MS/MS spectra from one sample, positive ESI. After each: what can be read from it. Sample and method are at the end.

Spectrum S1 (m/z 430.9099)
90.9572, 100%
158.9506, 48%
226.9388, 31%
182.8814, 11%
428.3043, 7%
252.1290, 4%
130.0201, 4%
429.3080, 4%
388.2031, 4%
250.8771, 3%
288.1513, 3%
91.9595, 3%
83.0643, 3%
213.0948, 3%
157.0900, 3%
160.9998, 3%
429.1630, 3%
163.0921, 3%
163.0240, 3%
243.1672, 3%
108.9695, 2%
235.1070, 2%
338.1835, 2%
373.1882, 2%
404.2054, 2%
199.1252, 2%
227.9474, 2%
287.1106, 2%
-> Reads as inorganic or metal-containing ion. (p = 0.80). RT = 6.9 min

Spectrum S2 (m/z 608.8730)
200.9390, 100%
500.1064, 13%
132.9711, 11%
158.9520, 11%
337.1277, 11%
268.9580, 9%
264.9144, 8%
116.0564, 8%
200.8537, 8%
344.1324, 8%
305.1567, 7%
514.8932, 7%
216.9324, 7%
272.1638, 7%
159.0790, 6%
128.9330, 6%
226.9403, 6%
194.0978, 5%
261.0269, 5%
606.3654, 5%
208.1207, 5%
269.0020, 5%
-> Reads as inorganic or metal-containing ion. A better scan would help confirm this. (p = 0.78). RT = 6.3 min

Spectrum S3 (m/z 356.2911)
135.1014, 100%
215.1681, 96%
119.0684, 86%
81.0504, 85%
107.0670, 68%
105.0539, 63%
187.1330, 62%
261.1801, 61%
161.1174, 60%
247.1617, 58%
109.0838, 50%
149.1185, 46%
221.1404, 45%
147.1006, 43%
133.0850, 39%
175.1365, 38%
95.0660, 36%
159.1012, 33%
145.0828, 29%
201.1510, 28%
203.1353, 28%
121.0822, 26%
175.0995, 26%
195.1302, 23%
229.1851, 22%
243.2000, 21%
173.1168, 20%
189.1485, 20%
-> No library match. Ranked ion formulas (unconfirmed): C19H38N3O3+, score 0.14. Low-mass fragments fit 161.1174 C8H17O3+, 135.1014 C6H15O3+, 105.0539 C4H9O3+. RT = 6.0 min

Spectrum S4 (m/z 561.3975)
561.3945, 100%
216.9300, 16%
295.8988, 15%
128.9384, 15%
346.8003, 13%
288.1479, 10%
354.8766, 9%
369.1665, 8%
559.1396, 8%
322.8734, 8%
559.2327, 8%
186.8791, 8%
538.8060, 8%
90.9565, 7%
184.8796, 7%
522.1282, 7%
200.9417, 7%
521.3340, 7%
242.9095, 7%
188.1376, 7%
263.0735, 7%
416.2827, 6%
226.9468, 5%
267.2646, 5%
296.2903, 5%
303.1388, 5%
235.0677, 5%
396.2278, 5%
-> Tentative composition C28H58NaO9+. A better scan would help confirm this. RT = 6.7 min

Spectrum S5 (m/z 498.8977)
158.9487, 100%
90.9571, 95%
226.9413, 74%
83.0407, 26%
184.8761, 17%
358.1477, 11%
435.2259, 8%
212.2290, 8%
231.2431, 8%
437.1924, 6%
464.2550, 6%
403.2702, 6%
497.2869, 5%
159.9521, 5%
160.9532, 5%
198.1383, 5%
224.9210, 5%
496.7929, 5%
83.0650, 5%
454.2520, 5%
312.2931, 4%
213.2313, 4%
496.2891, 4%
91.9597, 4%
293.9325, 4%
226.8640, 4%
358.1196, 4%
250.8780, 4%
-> Reads as inorganic or metal-containing ion. (p = 0.80). RT = 7.0 min

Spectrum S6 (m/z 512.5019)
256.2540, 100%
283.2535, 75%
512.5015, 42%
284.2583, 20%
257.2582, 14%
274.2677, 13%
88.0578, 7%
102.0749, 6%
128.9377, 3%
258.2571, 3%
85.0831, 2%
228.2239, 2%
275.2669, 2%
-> Tentative composition C32H66NO3+. A better scan would help confirm this. Much of the strong signal is not assigned to this ion. RT = 6.7 min

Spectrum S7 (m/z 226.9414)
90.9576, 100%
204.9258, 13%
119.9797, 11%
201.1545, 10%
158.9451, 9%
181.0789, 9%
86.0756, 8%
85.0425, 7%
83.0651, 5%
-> Tentative composition C8HCl2N2O2+. RT = 6.6 min

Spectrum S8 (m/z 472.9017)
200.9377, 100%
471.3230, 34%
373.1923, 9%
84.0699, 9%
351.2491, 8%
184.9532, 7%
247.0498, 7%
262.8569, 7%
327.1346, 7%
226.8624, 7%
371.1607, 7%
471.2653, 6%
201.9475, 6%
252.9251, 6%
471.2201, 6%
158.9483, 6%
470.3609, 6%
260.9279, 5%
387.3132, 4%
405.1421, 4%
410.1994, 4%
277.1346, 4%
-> Reads as inorganic or metal-containing ion. A better scan would help confirm this. (p = 0.72). RT = 7.0 min

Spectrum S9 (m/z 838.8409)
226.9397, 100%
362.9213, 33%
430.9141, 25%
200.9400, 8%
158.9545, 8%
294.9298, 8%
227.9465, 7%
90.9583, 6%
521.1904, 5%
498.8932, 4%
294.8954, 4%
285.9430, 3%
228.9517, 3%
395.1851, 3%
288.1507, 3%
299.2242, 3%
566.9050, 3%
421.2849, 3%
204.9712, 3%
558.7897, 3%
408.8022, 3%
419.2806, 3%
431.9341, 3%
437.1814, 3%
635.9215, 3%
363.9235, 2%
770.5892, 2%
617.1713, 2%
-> Reads as salt cluster ion (C12H12O24Na13+). A better scan would help confirm this. (p = 0.70). RT = 7.0 min

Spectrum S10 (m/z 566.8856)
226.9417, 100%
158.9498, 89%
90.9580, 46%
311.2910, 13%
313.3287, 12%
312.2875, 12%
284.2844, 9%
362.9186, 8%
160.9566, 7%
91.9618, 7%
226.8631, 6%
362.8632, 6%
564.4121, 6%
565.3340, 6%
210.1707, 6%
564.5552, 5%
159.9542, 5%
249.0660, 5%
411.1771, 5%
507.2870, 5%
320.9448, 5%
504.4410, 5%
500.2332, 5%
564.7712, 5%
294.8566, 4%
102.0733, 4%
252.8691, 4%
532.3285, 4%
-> Reads as inorganic or metal-containing ion. (p = 0.80). RT = 6.9 min

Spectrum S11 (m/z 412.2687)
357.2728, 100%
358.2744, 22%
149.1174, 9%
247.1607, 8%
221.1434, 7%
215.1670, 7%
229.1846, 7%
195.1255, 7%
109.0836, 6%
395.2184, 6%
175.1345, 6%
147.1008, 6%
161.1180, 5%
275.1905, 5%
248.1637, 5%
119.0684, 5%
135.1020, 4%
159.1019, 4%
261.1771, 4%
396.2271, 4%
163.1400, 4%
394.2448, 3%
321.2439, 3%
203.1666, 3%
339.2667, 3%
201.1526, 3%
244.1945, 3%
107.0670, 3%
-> Tentative composition C22H38NO6+. A better scan would help confirm this. Much of the strong signal is not assigned to this ion. RT = 5.9 min

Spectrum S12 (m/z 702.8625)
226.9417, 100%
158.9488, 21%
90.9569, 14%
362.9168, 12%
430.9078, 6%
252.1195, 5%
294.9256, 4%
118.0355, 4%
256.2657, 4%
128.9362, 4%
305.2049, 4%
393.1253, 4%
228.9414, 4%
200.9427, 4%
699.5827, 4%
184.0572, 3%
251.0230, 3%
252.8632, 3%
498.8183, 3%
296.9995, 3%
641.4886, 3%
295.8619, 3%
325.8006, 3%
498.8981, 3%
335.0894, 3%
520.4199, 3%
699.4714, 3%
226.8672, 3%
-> Reads as salt cluster ion (C7H14O21P2Na9+). A better scan would help confirm this. (p = 0.64). RT = 6.9 min

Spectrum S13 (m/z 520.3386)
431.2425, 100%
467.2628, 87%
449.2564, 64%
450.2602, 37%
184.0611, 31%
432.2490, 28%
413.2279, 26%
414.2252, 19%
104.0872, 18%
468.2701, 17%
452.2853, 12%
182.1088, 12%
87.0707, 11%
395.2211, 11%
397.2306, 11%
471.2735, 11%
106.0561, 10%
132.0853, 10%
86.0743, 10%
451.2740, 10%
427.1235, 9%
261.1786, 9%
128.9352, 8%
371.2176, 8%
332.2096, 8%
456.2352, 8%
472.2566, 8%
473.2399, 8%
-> Composition C26H51NO7P+; not identified further. A better scan would help confirm this. RT = 5.9 min

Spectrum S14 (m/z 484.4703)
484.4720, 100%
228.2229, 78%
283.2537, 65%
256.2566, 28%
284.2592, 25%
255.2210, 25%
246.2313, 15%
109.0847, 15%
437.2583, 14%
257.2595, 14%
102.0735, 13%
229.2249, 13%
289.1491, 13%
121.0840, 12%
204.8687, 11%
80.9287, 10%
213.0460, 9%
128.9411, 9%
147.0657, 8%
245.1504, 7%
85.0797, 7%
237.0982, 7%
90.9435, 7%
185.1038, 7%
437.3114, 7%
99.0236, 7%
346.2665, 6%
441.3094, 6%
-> Tentative composition C30H62NO3+. A better scan would help confirm this. Much of the strong signal is not assigned to this ion. RT = 6.6 min

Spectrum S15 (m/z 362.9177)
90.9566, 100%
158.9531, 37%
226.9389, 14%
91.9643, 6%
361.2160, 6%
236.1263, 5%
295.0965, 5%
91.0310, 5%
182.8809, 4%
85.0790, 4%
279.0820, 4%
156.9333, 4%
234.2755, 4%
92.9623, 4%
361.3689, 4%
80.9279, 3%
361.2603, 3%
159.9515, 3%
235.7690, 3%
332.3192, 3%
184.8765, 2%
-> Reads as inorganic or metal-containing ion. A better scan would help confirm this. (p = 0.66). RT = 6.9 min

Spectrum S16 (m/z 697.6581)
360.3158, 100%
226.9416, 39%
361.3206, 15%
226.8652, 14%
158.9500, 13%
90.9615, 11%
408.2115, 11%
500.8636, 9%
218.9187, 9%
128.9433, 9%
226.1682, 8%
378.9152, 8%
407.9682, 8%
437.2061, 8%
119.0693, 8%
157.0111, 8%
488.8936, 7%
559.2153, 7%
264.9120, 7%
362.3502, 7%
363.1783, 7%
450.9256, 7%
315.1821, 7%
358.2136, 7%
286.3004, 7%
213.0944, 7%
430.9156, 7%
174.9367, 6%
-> Composition C44H86N2NaO2+; not identified further. A better scan would help confirm this. RT = 6.3 min

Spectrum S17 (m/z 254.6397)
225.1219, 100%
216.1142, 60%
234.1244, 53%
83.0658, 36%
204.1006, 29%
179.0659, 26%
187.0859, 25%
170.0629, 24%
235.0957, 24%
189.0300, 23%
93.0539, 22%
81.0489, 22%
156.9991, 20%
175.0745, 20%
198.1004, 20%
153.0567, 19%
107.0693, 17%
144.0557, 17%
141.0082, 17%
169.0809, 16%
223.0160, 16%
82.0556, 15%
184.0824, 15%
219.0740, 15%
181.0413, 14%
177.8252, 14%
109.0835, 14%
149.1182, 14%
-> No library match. Formula: undetermined. RT = 5.8 min

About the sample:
Instrument: maXis
Strain: Propionibacterium acnes HL020PA1
Time: 72 h anaerobic incubation
Medium: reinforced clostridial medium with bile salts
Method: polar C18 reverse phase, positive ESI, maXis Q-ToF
Extract: methanol
Run type: medium control
Dataset: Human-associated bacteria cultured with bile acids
